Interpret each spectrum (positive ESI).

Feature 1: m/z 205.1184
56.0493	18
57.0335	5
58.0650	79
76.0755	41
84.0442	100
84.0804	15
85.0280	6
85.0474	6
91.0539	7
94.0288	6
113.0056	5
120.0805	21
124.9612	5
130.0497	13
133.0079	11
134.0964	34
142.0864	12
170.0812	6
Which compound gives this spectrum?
C8H17N2O4+; most likely C8H16N2O4 as [M+H]+. No structure assigned. Class: Carboxylic acids and derivatives. Estimated probability 0.81. It comes off at 1.1 min.
Peak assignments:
170.0812 C8H12NO3+ (H2O + NH3 lost)
142.0864 C7H12NO2+ (CH5NO2 lost)
130.0497 C5H8NO3+ (C3H9NO lost)
94.0288 C5H4NO+ (C3H13NO3 lost)
91.0539 C7H7+ (CH10N2O4 lost)
85.0280 C4H5O2+ (C4H12N2O2 lost)
84.0804 C5H10N+ (C3H7NO4 lost)
84.0442 C4H6NO+ (C4H11NO3 lost)
76.0755 C3H10NO+ (C5H7NO3 lost)
58.0650 C3H8N+ (C5H9NO4 lost)
57.0335 C3H5O+ (C5H12N2O3 lost)
56.0493 C3H6N+ (C5H11NO4 lost)

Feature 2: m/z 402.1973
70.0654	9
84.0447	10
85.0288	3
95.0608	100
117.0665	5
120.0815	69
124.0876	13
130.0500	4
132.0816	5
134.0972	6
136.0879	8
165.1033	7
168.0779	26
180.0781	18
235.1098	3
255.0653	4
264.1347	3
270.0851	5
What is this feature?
By mass alone: 95.0608 C5H7N2+, 84.0447 C4H6NO+, 70.0654 C4H8N+. Formula: undetermined. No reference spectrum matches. It comes off at 1.1 min.

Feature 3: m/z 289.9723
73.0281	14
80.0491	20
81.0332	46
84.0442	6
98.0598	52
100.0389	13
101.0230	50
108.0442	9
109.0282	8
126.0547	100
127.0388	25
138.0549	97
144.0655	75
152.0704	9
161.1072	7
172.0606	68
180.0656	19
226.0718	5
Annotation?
By mass alone: 84.0442 C4H6NO+, 81.0332 C5H5O+, 80.0491 C5H6N+, 73.0281 C3H5O2+. Formula: undetermined. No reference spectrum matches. It comes off at 1.2 min.

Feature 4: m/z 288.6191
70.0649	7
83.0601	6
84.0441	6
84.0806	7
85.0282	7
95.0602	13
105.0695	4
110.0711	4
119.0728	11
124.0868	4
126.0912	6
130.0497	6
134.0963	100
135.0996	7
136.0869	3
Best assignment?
By mass alone: 85.0282 C4H5O2+, 84.0806 C5H10N+, 84.0441 C4H6NO+, 83.0601 C4H7N2+, 70.0649 C4H8N+. Formula: undetermined. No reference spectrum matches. It comes off at 1.2 min.

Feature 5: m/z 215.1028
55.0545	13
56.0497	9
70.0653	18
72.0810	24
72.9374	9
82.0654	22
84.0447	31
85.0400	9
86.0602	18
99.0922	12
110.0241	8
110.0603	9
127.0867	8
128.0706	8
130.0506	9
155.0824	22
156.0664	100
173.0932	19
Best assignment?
The ion is C9H15N2O4+. It comes off at 1.2 min.

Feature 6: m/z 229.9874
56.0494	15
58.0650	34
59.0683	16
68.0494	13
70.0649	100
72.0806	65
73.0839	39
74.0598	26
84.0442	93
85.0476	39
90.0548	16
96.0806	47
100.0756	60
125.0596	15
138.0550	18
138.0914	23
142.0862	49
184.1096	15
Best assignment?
Formula: undetermined. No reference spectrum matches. It comes off at 1.2 min.

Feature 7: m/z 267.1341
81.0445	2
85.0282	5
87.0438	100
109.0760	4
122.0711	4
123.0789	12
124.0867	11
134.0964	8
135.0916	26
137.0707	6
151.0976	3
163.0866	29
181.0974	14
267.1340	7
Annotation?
Ion formula probably C13H19N2O4+. This scan alone may not settle the call. Estimated probability 0.78. It comes off at 1.3 min.
Peak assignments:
267.1340 precursor
181.0974 C9H13N2O2+ (C4H6O2 lost)
163.0866 C9H11N2O+ (C4H8O3 lost)
137.0707 C7H9N2O+ (C6H10O3 lost)
135.0916 C8H11N2+ (C5H8O4 lost)
134.0964 C9H12N+ (C4H7NO4 lost)
87.0438 C4H7O2+ (C9H12N2O2 lost)
85.0282 C4H5O2+ (C9H14N2O2 lost)

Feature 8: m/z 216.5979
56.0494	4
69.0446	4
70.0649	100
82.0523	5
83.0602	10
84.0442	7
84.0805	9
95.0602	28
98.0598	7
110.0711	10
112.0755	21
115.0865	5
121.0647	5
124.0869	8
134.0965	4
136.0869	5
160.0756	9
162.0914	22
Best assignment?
Formula: undetermined. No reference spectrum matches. It comes off at 1.3 min.

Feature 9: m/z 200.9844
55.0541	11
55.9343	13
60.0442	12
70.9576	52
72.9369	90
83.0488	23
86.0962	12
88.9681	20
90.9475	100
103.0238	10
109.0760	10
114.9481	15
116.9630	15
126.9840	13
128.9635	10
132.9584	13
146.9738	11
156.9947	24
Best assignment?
Losses from the precursor: CO2 to 156.9947, C2H2O3 to 126.9840. Formula: undetermined. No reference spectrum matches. It comes off at 1.4 min.

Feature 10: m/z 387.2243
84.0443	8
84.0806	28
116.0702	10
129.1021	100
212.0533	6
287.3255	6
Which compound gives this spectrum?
Ion formula probably C17H31N4O6+. Estimated probability 0.69. It comes off at 1.4 min.
Peak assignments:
129.1021 C6H13N2O+
116.0702 C5H10NO2+
84.0806 C5H10N+
84.0443 C4H6NO+
Possible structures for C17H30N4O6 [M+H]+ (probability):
CC=C(NC(=O)C(CCCCN)NC(=O)C(C)NC(=O)C(C)O)C(=O)OC (in silico) 7%
bis[(2S)-2,6-diaminohexanoyl] (E)-2-methylbut-2-enedioate, CC(=CC(=O)OC(=O)C(N)CCCCN)C(=O)OC(=O)C(N)CCCCN 6%
something else 87%

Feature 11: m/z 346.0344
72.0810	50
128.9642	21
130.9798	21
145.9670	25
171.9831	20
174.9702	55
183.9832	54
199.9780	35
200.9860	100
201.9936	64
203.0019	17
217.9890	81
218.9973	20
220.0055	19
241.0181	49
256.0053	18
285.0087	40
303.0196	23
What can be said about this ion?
By mass alone: 72.0810 C4H10N+. Formula: undetermined. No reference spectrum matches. It comes off at 1.4 min.

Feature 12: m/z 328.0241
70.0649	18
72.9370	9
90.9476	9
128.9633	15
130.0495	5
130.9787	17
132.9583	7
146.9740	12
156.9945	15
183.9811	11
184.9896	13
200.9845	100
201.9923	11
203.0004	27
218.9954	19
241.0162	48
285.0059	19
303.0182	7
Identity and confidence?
Reads as iron adduct ion (FeC13H15NO4Na+). Estimated probability 0.62. It comes off at 1.4 min.

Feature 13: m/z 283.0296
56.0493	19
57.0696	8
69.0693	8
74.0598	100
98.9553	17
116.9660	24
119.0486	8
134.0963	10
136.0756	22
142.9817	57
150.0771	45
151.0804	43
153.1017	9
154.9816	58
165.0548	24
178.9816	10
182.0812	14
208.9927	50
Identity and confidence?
By mass alone: 74.0598 C3H8NO+, 69.0693 C5H9+, 57.0696 C4H9+, 56.0493 C3H6N+. Formula: undetermined. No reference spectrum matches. It comes off at 1.5 min.

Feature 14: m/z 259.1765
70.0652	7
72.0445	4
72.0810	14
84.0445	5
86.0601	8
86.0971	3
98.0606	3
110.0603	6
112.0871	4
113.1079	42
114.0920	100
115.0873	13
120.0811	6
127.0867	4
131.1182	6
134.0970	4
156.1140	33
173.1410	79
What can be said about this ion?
By mass alone: 131.1182 C6H15N2O+, 120.0811 C8H10N+, 110.0603 C6H8NO+, 86.0601 C4H8NO+, 72.0810 C4H10N+, 70.0652 C4H8N+. Formula: undetermined. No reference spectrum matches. It comes off at 1.5 min.

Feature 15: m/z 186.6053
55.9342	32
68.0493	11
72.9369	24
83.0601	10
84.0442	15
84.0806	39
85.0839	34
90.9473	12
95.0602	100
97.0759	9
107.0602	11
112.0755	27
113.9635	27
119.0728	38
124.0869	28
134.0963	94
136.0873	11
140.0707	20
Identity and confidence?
Formula: undetermined. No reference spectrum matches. It comes off at 1.5 min.

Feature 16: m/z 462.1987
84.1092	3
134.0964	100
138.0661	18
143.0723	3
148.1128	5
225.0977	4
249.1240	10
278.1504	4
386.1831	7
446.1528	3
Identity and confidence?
By mass alone: 138.0661 C6H8N3O+, 134.0964 C9H12N+. Candidate ion formulas, none certain: C21H28N5O7+ 0.45. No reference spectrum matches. It comes off at 1.6 min.

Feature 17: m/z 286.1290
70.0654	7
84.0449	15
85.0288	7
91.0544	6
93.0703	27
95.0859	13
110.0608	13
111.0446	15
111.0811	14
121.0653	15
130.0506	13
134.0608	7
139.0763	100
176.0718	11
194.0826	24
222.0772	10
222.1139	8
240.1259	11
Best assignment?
By mass alone: 95.0859 C7H11+, 93.0703 C7H9+, 91.0544 C7H7+, 85.0288 C4H5O2+, 84.0449 C4H6NO+, 70.0654 C4H8N+. Formula: undetermined. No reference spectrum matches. It comes off at 1.7 min.

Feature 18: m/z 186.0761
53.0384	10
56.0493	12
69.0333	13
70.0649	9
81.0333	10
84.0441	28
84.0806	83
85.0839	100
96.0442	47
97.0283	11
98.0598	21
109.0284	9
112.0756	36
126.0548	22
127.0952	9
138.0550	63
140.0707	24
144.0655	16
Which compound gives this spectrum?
The ion is C8H12NO4+. Estimated probability 1.00. It comes off at 1.8 min.
Peak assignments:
144.0655 C6H10NO3+ (C2H2O lost)
140.0707 C7H10NO2+ (CH2O2 lost)
138.0550 C7H8NO2+ (CH4O2 lost)
126.0548 C6H8NO2+ (C2H4O2 lost)
112.0756 C6H10NO+ (C2H2O3 lost)
109.0284 C6H5O2+ (C2H7NO2 lost)
98.0598 C5H8NO+ (C3H4O3 lost)
97.0283 C5H5O2+ (C3H7NO2 lost)
96.0442 C5H6NO+ (C3H6O3 lost)
84.0806 C5H10N+ (C3H2O4 lost)
84.0441 C4H6NO+ (C4H6O3 lost)
81.0333 C5H5O+ (C3H7NO3 lost)
70.0649 C4H8N+ (C4H4O4 lost)
69.0333 C4H5O+ (C4H7NO3 lost)
56.0493 C3H6N+ (C5H6O4 lost)
53.0384 C4H5+ (C4H7NO4 lost)

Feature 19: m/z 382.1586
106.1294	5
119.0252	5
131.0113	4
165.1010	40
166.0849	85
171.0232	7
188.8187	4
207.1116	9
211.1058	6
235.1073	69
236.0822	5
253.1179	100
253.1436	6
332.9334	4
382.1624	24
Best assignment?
C15H25N3NaO7+; most likely C15H25N3O7 as [M+Na]+. No structure assigned. This scan alone may not settle the call. Estimated probability 0.88. It comes off at 1.8 min.
Peak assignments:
382.1624 precursor
253.1436 C14H21O4+ (CH4N3NaO3 lost)
253.1179 C12H17N2O4+ (C3H8NNaO3 lost)
235.1073 C12H15N2O3+ (C3H10NNaO4 lost)
211.1058 C8H16N2NaO3+ (C7H9NO4 lost)

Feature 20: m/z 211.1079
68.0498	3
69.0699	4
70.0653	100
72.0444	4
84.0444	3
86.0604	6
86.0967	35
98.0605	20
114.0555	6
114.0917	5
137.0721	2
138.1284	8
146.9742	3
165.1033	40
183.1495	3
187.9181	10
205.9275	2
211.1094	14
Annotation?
C10H15N2O3+; most likely C10H14N2O3 as [M+H]+. No structure assigned. Class: Carboxylic acids and derivatives. Estimated probability 0.87. It comes off at 1.8 min.
Peak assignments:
211.1094 precursor
114.0917 C6H12NO+ (C4H3NO2 lost)
114.0555 C5H8NO2+ (C5H7NO lost)
98.0605 C5H8NO+ (C5H7NO2 lost)
86.0967 C5H12N+ (C5H3NO3 lost)
86.0604 C4H8NO+ (C6H7NO2 lost)
70.0653 C4H8N+ (C6H7NO3 lost)
Possible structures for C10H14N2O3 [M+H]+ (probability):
Pelopurin A, O=C1C2CCCN2C(=O)C2(O)CCCN12 19%
O=C1C2C(O)CCN2C(=O)C2CCCN12 (in silico) 3%
something else 78%

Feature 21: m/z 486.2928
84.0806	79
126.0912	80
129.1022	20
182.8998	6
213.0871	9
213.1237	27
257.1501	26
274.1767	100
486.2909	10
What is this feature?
By mass alone: 129.1022 C6H13N2O+, 126.0912 C7H12NO+, 84.0806 C5H10N+. Candidate ion formulas, none certain: C22H40N5O7+ 0.17. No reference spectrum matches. It comes off at 1.9 min.

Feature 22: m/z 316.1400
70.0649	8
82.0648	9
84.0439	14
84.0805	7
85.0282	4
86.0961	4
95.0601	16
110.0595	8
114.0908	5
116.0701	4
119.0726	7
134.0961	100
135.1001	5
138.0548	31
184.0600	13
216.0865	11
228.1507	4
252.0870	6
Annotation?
By mass alone: 138.0548 C7H8NO2+, 134.0961 C9H12N+, 110.0595 C6H8NO+, 95.0601 C5H7N2+, 84.0805 C5H10N+, 84.0439 C4H6NO+, 82.0648 C5H8N+, 70.0649 C4H8N+. Candidate ion formulas, none certain: C14H22NO7+ 0.33. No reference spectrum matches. It comes off at 1.9 min.

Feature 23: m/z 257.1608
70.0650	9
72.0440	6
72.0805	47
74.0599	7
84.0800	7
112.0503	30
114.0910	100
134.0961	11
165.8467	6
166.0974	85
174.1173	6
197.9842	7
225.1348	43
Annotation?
Ion formula probably C11H21N4O3+. This ion alone may not settle the call. Estimated probability 0.52. It comes off at 2.0 min.
Peak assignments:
225.1348 C10H17N4O2+ (CH4O lost)
166.0974 C8H12N3O+ (C3H9NO2 lost)
134.0961 C9H12N+ (C2H9N3O3 lost)
114.0910 C6H12NO+ (C5H9N3O2 lost)
112.0503 C4H6N3O+ (C7H15NO2 lost)
84.0800 C5H10N+ (C6H11N3O3 lost)
74.0599 C3H8NO+ (C8H13N3O2 lost)
72.0805 C4H10N+ (C7H11N3O3 lost)
72.0440 C3H6NO+ (C8H15N3O2 lost)
70.0650 C4H8N+ (C7H13N3O3 lost)

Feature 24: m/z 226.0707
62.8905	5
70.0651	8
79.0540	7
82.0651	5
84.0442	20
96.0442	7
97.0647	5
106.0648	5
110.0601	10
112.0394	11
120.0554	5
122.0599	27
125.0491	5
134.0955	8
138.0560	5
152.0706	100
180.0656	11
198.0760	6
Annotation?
Ion formula probably C10H12NO5+. Estimated probability 0.80. It comes off at 2.1 min.
Peak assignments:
198.0760 C9H12NO4+ (CO lost)
180.0656 C9H10NO3+ (CH2O2 lost)
152.0706 C8H10NO2+ (C2H2O3 lost)
122.0599 C7H8NO+ (C3H4O4 lost)
112.0394 C5H6NO2+ (C5H6O3 lost)
110.0601 C6H8NO+ (C4H4O4 lost)
106.0648 C7H8N+ (C3H4O5 lost)
97.0647 C6H9O+ (C4H3NO4 lost)
96.0442 C5H6NO+ (C5H6O4 lost)
84.0442 C4H6NO+ (C6H6O4 lost)
82.0651 C5H8N+ (C5H4O5 lost)
79.0540 C6H7+ (C4H5NO5 lost)
70.0651 C4H8N+ (C6H4O5 lost)

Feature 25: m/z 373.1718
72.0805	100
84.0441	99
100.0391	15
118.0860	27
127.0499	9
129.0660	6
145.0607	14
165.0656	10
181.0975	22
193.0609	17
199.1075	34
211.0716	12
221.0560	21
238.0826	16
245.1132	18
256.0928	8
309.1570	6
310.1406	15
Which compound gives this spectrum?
Ion formula probably C15H25N4O7+. Class: Carboxylic acids and derivatives. Estimated probability 0.68. It comes off at 2.1 min.
Peak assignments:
310.1406 C14H20N3O5+ (CH5NO2 lost)
256.0928 C10H14N3O5+ (C5H11NO2 lost)
245.1132 C10H17N2O5+ (C5H8N2O2 lost)
238.0826 C10H12N3O4+ (C5H13NO3 lost)
211.0716 C9H11N2O4+ (C6H14N2O3 lost)
199.1075 C9H15N2O3+ (C6H10N2O4 lost)
193.0609 C9H9N2O3+ (C6H16N2O4 lost)
181.0975 C9H13N2O2+ (C6H12N2O5 lost)
165.0656 C8H9N2O2+
145.0607 C5H9N2O3+
129.0660 C5H9N2O2+
127.0499 C5H7N2O2+
118.0860 C5H12NO2+
100.0391 C4H6NO2+
84.0441 C4H6NO+
72.0805 C4H10N+

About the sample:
Organism or sample type: Amycolatopsis japonicum
Instrument: Orbitrap ID-X
Preparation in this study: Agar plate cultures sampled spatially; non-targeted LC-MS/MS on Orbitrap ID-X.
Setting: agar plate
Genotype: EDDS gene deletion mutant
Dataset: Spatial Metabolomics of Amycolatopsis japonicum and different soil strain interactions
